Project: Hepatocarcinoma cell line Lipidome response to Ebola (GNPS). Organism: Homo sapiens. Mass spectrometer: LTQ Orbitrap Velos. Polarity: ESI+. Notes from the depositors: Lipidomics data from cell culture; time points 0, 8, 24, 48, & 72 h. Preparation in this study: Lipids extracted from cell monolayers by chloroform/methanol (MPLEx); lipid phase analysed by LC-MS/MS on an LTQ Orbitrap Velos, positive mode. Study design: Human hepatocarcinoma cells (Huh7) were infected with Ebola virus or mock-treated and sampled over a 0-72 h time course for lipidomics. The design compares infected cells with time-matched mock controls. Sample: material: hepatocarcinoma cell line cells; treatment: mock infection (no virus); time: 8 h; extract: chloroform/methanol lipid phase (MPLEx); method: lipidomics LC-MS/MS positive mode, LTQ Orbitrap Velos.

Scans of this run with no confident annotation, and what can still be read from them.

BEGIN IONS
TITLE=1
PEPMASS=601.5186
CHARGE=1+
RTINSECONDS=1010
91.0541 7 C7H7+
93.0697 28 C7H9+
95.0854 37 C7H11+
97.0647 5 C6H9O+
97.1011 12 C7H13+
105.0700 6 C8H9+
107.0856 22 C8H11+
109.1012 23 C8H13+
111.1169 6 C8H15+
119.0858 8 C9H11+
121.1013 25 C9H13+
123.1171 14 C9H15+
131.0858 8 C10H11+
133.1013 4 C10H13+
135.1170 12 C10H15+
137.1327 6 C10H17+
145.1014 7 C11H13+
149.1328 4 C11H17+
159.1170 7 C12H15+
173.1327 5 C13H17+
177.1642 20 C13H21+
243.2108 8 C18H27+
267.2690 6 C18H35O+
313.2744 23 C19H37O3+
341.3057 100 C21H41O3+
395.3160 8 C24H43O4+
601.5201 51 precursor
END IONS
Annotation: Best ion formula, uncertain: C39H69O4+.

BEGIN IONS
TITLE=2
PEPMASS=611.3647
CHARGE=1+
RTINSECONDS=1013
443.1778 13 C28H28O3P+ (C12H24 lost)
499.2402 100 C32H36O3P+ (C8H16 lost)
555.3032 23 C36H44O3P+ (C4H8 lost)
END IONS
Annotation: Best ion formula, uncertain: C40H52O3P+. Class: Benzene and substituted derivatives.
Candidates for C40H51O3P [M+H]+, with the chance of each: CC(C)(C)c1ccc(OP(Oc2ccc(-c3ccccc3)cc2)Oc2ccc(C(C)(C)C)cc2C(C)(C)C)c(C(C)(C)C)c1 (in silico): 0.10; none of these: 0.90

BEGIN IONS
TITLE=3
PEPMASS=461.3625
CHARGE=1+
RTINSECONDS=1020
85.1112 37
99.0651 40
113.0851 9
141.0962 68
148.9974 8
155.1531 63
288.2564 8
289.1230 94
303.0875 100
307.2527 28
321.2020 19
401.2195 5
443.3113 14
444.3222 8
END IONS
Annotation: Best ion formula, uncertain: C29H49O4+. A better scan would help confirm this. Much of the strong signal is not assigned to this ion.

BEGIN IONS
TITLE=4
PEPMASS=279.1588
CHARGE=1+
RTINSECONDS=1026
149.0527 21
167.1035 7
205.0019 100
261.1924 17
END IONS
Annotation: Ion formula C16H23O4+; adduct and structure open. A better scan would help confirm this. Much of the strong signal is not assigned to this ion.

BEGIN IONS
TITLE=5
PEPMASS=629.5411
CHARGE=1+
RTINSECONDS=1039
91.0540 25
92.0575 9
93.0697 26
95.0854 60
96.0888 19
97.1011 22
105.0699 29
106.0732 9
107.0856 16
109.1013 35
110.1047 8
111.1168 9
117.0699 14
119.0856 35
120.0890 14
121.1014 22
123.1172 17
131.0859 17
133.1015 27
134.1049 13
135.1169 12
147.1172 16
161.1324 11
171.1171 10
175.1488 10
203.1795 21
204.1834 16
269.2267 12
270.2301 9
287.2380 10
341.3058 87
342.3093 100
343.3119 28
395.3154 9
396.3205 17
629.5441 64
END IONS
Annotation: Fragments with one fitting formula: 171.1171 C13H15+, 161.1324 C12H17+, 147.1172 C11H15+, 135.1169 C10H15+, 133.1015 C10H13+, 131.0859 C10H11+, 123.1172 C9H15+, 121.1014 C9H13+, 119.0856 C9H11+, 117.0699 C9H9+, 111.1168 C8H15+, 109.1013 C8H13+, 107.0856 C8H11+, 105.0699 C8H9+, 97.1011 C7H13+, 95.0854 C7H11+, 93.0697 C7H9+, 91.0540 C7H7+. No formula scored well. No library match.

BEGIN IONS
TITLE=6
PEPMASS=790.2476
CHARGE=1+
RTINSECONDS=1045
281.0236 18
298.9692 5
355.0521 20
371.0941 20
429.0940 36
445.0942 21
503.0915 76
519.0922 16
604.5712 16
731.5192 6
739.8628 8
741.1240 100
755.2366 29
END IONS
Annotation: Reads as siloxane background ion. A better scan would help confirm this.

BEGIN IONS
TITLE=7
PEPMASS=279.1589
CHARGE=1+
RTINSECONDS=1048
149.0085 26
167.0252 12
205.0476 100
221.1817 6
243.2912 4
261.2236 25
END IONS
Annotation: Ion formula C16H23O4+; adduct and structure open. A better scan would help confirm this. Much of the strong signal is not assigned to this ion.

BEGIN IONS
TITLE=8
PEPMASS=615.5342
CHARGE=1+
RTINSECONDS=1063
91.0542 8 C7H7+
93.0699 27 C7H9+
95.0855 37 C7H11+
97.0648 6 C6H9O+
97.1011 13 C7H13+
105.0699 6 C8H9+
107.0857 21 C8H11+
109.1013 28 C8H13+
111.1170 7 C8H15+
119.0857 7 C9H11+
121.1014 23 C9H13+
123.1171 14 C9H15+
131.0859 9 C10H11+
133.1016 5 C10H13+
135.1172 17 C10H15+
137.1330 6 C10H17+
145.1015 7 C11H13+
149.1328 6 C11H17+
159.1172 9 C12H15+
173.1329 6 C13H17+
191.1800 17 C14H23+
205.1957 5 C15H25+
257.2271 8 C19H29+
267.2692 5 C18H35O+
327.2901 37 C20H39O3+
341.3059 100 C21H41O3+
395.3160 9 C24H43O4+
615.5363 53 precursor
END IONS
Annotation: Best ion formula, uncertain: C40H71O4+. Class: Glycerolipids.

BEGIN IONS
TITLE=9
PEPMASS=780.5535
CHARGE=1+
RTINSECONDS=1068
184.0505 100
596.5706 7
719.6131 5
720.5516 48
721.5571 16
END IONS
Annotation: Best ion formula, uncertain: C44H79NO8P+. Class: Glycerophospholipids. A better scan would help confirm this.

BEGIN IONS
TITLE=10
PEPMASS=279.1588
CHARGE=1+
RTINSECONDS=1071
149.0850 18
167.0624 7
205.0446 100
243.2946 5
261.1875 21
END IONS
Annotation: Ion formula C16H23O4+; adduct and structure open. A better scan would help confirm this. Much of the strong signal is not assigned to this ion.

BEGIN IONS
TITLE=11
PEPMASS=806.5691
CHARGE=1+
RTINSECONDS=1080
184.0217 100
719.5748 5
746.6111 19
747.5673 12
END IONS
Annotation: Best ion formula, uncertain: C46H81NO8P+.

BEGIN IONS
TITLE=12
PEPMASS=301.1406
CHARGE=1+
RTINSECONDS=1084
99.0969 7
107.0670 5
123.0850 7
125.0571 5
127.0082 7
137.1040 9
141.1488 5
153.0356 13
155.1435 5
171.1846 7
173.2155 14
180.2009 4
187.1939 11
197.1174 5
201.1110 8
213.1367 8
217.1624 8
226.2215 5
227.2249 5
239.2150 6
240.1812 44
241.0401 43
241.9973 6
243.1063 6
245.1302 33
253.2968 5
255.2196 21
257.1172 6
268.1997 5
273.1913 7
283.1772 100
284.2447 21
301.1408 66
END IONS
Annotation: Best ion formula, uncertain: C16H22NaO4+. Much of the strong signal is not assigned to this ion.

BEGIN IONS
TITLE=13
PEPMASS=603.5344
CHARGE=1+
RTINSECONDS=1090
91.0541 5 C7H7+
93.0698 9 C7H9+
95.0854 56 C7H11+
97.0647 10 C6H9O+
97.1011 17 C7H13+
107.0856 9 C8H11+
109.1012 36 C8H13+
111.1169 8 C8H15+
119.0857 9 C9H11+
121.1013 13 C9H13+
123.1170 22 C9H15+
133.1014 12 C10H13+
135.1171 8 C10H15+
137.1328 10 C10H17+
147.1171 7 C11H15+
149.1327 5 C11H17+
151.1485 4 C11H19+
161.1327 11 C12H17+
163.1487 6 C12H19+
175.1487 6 C13H19+
179.1793 4 C13H23+
245.2269 10 C18H29+
267.2689 6 C18H35O+
341.3056 100 C21H41O3+
395.3156 9 C24H43O4+
603.5351 49 precursor
END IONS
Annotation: Ion C39H71O4+, likely [M+H-H2O]+ of C39H72O5; structure open.

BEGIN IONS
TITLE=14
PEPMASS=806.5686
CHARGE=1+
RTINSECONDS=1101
184.0374 100 C4H11NO5P+
622.5101 7
745.6682 6
746.5696 51
747.5393 15
END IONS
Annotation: Ion C46H81NO8P+, likely [M+H]+ of C46H80NO8P; structure open.

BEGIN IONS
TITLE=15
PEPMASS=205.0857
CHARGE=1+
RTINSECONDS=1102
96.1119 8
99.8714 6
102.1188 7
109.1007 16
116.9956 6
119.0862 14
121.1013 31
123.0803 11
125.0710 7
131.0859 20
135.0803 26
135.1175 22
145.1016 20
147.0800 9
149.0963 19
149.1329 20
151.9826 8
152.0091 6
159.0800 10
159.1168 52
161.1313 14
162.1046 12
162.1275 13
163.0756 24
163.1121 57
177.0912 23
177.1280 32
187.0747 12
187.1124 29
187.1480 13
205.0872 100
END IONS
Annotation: Best ion formula, uncertain: C12H13O3+. A better scan would help confirm this.

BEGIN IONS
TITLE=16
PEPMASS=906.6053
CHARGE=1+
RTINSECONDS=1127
429.1655 10
476.3489 8 C25H51NO5P+
502.4643 5 C33H60NO2+
504.5015 9
624.4082 8
732.6447 24
753.5999 5 C41H86O9P+ (C6H3NO4 lost)
754.6495 100
755.6616 8
756.5931 6 C43H83NO7P+ (C4H6O6 lost)
763.0797 5
787.7165 6
818.0402 7
846.6555 26
847.7739 16
848.6278 41
870.6771 7
871.7036 6
888.8133 11
889.8155 15
END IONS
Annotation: Best ion formula, uncertain: C47H89NO13P+.
